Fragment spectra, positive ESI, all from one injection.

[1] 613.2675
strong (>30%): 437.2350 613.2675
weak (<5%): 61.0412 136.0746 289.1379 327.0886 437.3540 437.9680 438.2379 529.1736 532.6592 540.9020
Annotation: C24H46NaO16+; most likely C24H46O16 as [M+Na]+. No structure assigned. Likely class: Organooxygen compounds. Another ion of the same compound would help confirm this. Confidence 0.87.
Annotated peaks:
- 437.2350 C18H38NaO10+
- 613.2675 C24H46NaO16+ precursor

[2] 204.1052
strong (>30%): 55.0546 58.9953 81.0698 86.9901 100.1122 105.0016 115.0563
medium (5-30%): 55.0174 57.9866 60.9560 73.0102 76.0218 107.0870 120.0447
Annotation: C9H18NO2S+; most likely C9H17NO2S as [M+H]+. No structure assigned. Likely class: Carboxylic acids and derivatives. Confidence 0.78.
Annotated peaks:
- 55.0174 C3H3O+
- 55.0546 C4H7+
- 58.9953 C2H3S+
- 73.0102 C3H5S+
- 76.0218 C2H6NS+
- 81.0698 C6H9+
- 86.9901 C3H3OS+
- 100.1122 C6H14N+

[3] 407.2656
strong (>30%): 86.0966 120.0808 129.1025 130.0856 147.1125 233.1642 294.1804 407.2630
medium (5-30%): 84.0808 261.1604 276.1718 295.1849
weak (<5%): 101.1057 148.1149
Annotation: Tentatively leucylphenylalanyllysine, CC(C)CC(N)C(=O)NC(Cc1ccccc1)C(=O)NC(CCCCN)C(=O)O or a related isomer (C21H34N4O4, [M+H]+). Likely class: Polypeptides. Confidence 0.53.
Ranked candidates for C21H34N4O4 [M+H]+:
- isoleucylphenylalanyllysine, CCC(C)C(N)C(=O)NC(Cc1ccccc1)C(=O)NC(CCCCN)C(=O)O: 8%
- leucylphenylalanyllysine, CC(C)CC(N)C(=O)NC(Cc1ccccc1)C(=O)NC(CCCCN)C(=O)O: 6%
- something else: 86%
Annotated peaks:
- 84.0808 C5H10N+
- 86.0966 C5H12N+
- 120.0808 C8H10N+
- 129.1025 C6H13N2O+
- 130.0856 C6H12NO2+
- 147.1125 C6H15N2O2+
- 233.1642 C14H21N2O+
- 261.1604 C15H21N2O2+
- 294.1804 C15H24N3O3+
- 407.2630 C21H35N4O4+ precursor

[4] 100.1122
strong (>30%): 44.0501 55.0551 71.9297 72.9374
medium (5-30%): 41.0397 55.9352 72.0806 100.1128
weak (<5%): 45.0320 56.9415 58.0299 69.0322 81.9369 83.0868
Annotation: Best ion formula, uncertain: C6H14N+. This spectrum alone may not be enough to confirm it. Much of the strong signal is not assigned to this ion.

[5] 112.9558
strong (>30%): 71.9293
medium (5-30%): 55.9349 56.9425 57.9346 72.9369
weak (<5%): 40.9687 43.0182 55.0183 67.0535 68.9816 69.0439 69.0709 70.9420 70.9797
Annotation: Reads as inorganic or metal-containing ion. Confidence 0.80.

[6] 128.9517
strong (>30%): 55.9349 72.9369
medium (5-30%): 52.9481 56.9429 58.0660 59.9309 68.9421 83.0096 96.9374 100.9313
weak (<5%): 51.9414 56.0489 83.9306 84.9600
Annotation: Reads as inorganic or metal-containing ion. Confidence 0.80.

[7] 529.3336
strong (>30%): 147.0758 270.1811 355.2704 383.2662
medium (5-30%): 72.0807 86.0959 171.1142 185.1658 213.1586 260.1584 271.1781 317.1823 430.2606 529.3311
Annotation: C24H45N6O7+; most likely C24H44N6O7 as [M+H]+. No structure assigned. Likely class: Polypeptides. Confidence 0.88.
Annotated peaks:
- 72.0807 C4H10N+
- 86.0959 C5H12N+
- 147.0758 C5H11N2O3+
- 270.1811 C13H24N3O3+
- 317.1823 C13H25N4O5+
- 355.2704 C18H35N4O3+
- 383.2662 C21H37NO5+•
- 529.3311 C24H45N6O7+ precursor

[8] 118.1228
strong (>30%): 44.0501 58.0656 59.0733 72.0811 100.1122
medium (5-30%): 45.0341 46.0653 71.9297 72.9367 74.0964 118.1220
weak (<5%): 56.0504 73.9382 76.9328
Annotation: [M+H]+ of C6H15NO, probably N,N-Diethylethanolamine, CCN(CC)CCO. Likely class: Organonitrogen compounds. Confidence 0.80.
Ranked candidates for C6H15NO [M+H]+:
- N,N-Diethylethanolamine, CCN(CC)CCO: 80%
- something else: 20%
Annotated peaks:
- 44.0501 C2H6N+ (loss of C4H10O)
- 45.0341 C2H5O+ (loss of C4H11N)
- 46.0653 C2H8N+ (loss of C4H8O)
- 58.0656 C3H8N+ (loss of C3H8O)
- 72.0811 C4H10N+ (loss of C2H6O)
- 74.0964 C4H12N+ (loss of C2H4O)
- 100.1122 C6H14N+ (loss of H2O)
- 118.1220 C6H16NO+ precursor

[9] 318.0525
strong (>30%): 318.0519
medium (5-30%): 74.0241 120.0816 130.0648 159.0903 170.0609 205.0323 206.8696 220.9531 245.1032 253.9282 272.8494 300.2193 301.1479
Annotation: The ion is C12H13N3NaO4S+. Another ion of the same compound would help confirm this.

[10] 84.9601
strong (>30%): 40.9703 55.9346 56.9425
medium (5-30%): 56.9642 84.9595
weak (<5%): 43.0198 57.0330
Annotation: Reads as inorganic or metal-containing ion. Confidence 0.80.

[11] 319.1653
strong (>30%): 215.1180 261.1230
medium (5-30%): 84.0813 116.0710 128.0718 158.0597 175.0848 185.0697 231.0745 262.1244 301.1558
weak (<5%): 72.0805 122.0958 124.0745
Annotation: C17H23N2O4+; most likely C17H22N2O4 as [M+H]+. No structure assigned. Confidence 0.75.
Annotated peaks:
- 72.0805 C4H10N+
- 84.0813 C5H10N+
- 116.0710 C5H10NO2+
- 122.0958 C8H12N+
- 158.0597 C10H8NO+
- 215.1180 C13H15N2O+
- 261.1230 C14H17N2O3+ (loss of C3H6O)

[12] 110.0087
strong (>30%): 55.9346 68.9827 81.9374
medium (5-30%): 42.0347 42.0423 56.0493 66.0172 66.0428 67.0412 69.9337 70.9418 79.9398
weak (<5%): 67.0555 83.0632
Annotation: Reads as inorganic or metal-containing ion. Confidence 0.80.

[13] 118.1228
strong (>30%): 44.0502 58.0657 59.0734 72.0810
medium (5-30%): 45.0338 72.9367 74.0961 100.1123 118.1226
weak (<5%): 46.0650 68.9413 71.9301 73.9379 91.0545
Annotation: [M+H]+ of C6H15NO, probably N,N-Diethylethanolamine, CCN(CC)CCO. Likely class: Organonitrogen compounds. Confidence 0.80.
Ranked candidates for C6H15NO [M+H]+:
- N,N-Diethylethanolamine, CCN(CC)CCO: 80%
- something else: 20%
Annotated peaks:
- 44.0502 C2H6N+ (loss of C4H10O)
- 45.0338 C2H5O+ (loss of C4H11N)
- 46.0650 C2H8N+ (loss of C4H8O)
- 58.0657 C3H8N+ (loss of C3H8O)
- 72.0810 C4H10N+ (loss of C2H6O)
- 74.0961 C4H12N+ (loss of C2H4O)
- 100.1123 C6H14N+ (loss of H2O)
- 118.1226 C6H16NO+ precursor

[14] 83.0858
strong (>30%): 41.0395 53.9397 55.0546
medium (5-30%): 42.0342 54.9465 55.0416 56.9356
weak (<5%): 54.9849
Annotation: Best ion formula, uncertain: C6H11+. This spectrum alone may not be enough to confirm it. Confidence 0.75.
Annotated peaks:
- 41.0395 C3H5+ (loss of C3H6)
- 55.0546 C4H7+ (loss of C2H4)

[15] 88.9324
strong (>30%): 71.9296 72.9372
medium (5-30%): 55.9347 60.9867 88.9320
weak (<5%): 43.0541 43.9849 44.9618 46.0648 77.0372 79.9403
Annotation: Reads as inorganic or metal-containing ion. Confidence 0.80.

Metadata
Sample origin: Homo sapiens
Mass spectrometer: 6545 Q-TOF LC/MS
Run details: dose: 50 uL injection
Title: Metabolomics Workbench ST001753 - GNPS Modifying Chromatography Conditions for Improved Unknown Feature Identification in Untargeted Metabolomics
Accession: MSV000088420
